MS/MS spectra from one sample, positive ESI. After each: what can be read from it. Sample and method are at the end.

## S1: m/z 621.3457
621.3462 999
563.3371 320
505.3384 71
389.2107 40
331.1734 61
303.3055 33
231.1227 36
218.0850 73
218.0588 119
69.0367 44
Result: Ion formula C28H54NaO13+; adduct and structure open. Another ion of the same compound would help confirm this. RT 7.7 min.

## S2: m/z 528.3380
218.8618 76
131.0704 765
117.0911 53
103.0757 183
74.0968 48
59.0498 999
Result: Ion C24H50NO11+, likely [M+NH4]+ of C24H46O11; structure open. (p = 0.87). RT 7.7 min.
Peaks:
131.0704 C6H11O3+
117.0911 C6H13O2+
103.0757 C5H11O2+
59.0498 C3H7O+

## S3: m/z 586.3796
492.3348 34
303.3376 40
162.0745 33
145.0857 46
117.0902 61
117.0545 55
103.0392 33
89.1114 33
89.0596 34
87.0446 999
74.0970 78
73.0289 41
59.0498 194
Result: Ion C27H56NO12+, likely [M+NH4]+ of C27H52O12; structure open. This scan alone may not settle the call. (p = 0.89). RT 7.6 min.
Peaks:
145.0857 C7H13O3+
117.0902 C6H13O2+
117.0545 C5H9O3+
87.0446 C4H7O2+
73.0289 C3H5O2+
59.0498 C3H7O+

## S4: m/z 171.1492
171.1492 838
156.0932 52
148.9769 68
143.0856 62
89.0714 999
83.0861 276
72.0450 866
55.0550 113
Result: Ion C9H19N2O+, likely [M+H]+ of C9H18N2O; structure open. (p = 0.90). RT 7.6 min.
Possible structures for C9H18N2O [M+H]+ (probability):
3-Cyclohexyl-1,1-dimethylurea, CN(C)C(=O)NC1CCCCC1, p=24%
other, p=76%
Peaks:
171.1492 C9H19N2O+ precursor
89.0714 C3H9N2O+ (C6H10 lost)
83.0861 C6H11+ (C3H8N2O lost)
72.0450 C3H6NO+ (C6H13N lost)
55.0550 C4H7+

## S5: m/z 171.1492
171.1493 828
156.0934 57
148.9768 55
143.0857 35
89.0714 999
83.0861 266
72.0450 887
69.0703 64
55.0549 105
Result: Ion C9H19N2O+, likely [M+H]+ of C9H18N2O; structure open. (p = 0.90). RT 7.7 min.
Possible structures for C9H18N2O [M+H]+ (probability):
3-Cyclohexyl-1,1-dimethylurea, CN(C)C(=O)NC1CCCCC1, p=24%
other, p=76%
Peaks:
171.1493 C9H19N2O+ precursor
89.0714 C3H9N2O+ (C6H10 lost)
83.0861 C6H11+ (C3H8N2O lost)
72.0450 C3H6NO+ (C6H13N lost)
69.0703 C5H9+
55.0549 C4H7+

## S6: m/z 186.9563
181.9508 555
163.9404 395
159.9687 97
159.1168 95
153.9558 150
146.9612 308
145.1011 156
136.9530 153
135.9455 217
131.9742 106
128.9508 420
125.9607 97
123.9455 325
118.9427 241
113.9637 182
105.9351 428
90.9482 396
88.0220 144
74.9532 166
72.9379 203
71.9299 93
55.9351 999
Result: Likely inorganic or metal-containing ion. (p = 0.80). RT 7.8 min.

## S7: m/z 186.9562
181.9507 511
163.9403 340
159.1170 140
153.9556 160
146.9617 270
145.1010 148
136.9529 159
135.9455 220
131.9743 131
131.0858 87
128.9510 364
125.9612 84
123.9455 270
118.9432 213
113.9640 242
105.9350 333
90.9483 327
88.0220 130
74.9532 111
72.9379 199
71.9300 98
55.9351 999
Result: Likely inorganic or metal-containing ion. (p = 0.80). RT 7.6 min.

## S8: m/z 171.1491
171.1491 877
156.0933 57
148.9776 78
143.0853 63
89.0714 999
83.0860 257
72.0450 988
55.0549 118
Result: Ion C9H19N2O+, likely [M+H]+ of C9H18N2O; structure open. (p = 0.90). RT 7.5 min.
Possible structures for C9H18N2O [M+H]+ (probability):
3-Cyclohexyl-1,1-dimethylurea, CN(C)C(=O)NC1CCCCC1, p=24%
other, p=76%
Peaks:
171.1491 C9H19N2O+ precursor
89.0714 C3H9N2O+ (C6H10 lost)
83.0860 C6H11+ (C3H8N2O lost)
72.0450 C3H6NO+ (C6H13N lost)
55.0549 C4H7+

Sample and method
Source given for the study: environmental samples
MS platform: Q Exactive HF
Preparation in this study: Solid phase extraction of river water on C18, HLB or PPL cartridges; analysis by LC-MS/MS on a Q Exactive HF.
Run details: extract: HLB solid phase extraction; material: river water dissolved organic matter
Data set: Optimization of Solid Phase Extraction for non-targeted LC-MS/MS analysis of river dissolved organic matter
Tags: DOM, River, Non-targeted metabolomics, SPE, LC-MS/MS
